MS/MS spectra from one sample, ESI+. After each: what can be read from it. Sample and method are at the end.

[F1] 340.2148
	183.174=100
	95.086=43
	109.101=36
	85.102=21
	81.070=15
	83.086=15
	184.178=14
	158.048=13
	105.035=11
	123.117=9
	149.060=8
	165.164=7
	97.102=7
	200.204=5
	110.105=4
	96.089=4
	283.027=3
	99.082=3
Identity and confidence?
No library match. Candidate ion formulas, none certain: C15H34NO5S+ (67% of fragment height). Low-mass fragments fit 165.164 C12H21+, 123.117 C9H15+, 109.101 C8H13+, 97.102 C7H13+, 95.086 C7H11+, 85.102 C6H13+, 83.086 C6H11+, 81.070 C6H9+. tR 5.0 min.

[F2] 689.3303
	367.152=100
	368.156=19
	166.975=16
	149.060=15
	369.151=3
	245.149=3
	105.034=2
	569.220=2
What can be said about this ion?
Ion formula probably C40H49O10+. Another ion of the same compound would help confirm this. tR 5.0 min.

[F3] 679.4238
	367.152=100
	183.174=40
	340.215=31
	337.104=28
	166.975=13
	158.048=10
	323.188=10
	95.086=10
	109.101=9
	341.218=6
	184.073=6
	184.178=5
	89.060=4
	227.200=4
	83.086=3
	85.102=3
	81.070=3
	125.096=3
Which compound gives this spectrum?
Ion formula probably C32H64NaO13+. Another ion of the same compound would help confirm this. tR 5.0 min.
Annotated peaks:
  89.060 C4H9O2+
  95.086 C7H11+
  109.101 C8H13+
  183.174 C12H23O+

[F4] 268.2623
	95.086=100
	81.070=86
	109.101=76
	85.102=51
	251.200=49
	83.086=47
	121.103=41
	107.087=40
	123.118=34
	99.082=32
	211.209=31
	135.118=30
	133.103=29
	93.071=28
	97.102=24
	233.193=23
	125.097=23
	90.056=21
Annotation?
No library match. Candidate ion formulas, none certain: C17H34NO+ (34% of fragment height). Low-mass fragments fit 109.101 C8H13+, 95.086 C7H11+, 85.102 C6H13+, 83.086 C6H11+, 81.070 C6H9+. tR 5.0 min.

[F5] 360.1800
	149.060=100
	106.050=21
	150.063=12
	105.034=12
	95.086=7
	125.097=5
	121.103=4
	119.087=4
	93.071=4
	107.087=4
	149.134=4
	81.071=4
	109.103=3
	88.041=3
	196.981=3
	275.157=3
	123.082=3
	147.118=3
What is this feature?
Ion formula probably C20H26NO5+. A better scan would help confirm this. tR 5.1 min.
Annotated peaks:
  95.086 C7H11+
  105.034 C7H5O+
  125.097 C8H13O+
  149.060 C9H9O2+

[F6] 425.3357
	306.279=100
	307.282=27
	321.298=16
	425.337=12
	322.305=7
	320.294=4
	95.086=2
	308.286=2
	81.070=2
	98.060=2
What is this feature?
[M+H]+ of C24H44N2O4; probably CCCCCC=CCC=CCCCCCCCC(=O)NCCN(CCO)CC(=O)O or a near isomer. Class: Carboxylic acids and derivatives. tR 5.1 min.
Annotated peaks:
  306.279 C20H36NO+
  320.294 C21H38NO+
  425.337 C24H45N2O4+ precursor
Possible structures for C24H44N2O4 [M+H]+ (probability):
  CCCCCC=CCC=CCCCCCCCC(=O)NCCN(CCO)CC(=O)O (75%)
  something else (25%)

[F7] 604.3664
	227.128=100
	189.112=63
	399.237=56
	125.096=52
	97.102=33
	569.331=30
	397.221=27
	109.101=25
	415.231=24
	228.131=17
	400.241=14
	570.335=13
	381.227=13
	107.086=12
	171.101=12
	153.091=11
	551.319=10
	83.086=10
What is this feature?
Ion formula probably C30H54NO11+. tR 5.1 min.
Annotated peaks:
  83.086 C6H11+
  97.102 C7H13+
  107.086 C8H11+
  109.101 C8H13+
  125.096 C8H13O+
  153.091 C9H13O2+
  171.101 C9H15O3+
  189.112 C9H17O4+
  227.128 C12H19O4+
  381.227 C21H33O6+
  397.221 C21H33O7+
  399.237 C21H35O7+
  569.331 C30H49O10+ loss of H2O + NH3

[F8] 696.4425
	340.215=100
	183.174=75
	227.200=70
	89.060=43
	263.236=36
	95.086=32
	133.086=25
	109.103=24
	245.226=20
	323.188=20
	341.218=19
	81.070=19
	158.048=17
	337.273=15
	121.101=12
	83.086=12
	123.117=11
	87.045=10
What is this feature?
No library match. Candidate ion formulas, none certain: C36H62N3O10+ (92% of fragment height). Low-mass fragments fit 133.086 C6H13O3+, 123.117 C9H15+, 121.101 C9H13+, 95.086 C7H11+, 89.060 C4H9O2+, 87.045 C4H7O2+, 83.086 C6H11+, 81.070 C6H9+. tR 5.1 min.

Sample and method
Listed for the study as a whole: Homo sapiens, environmental samples
Mass spectrometer: Orbitrap (Q-Exactive)
Preparation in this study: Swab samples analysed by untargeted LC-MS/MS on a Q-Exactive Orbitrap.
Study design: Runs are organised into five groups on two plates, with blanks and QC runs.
This injection: material: swab
Accession: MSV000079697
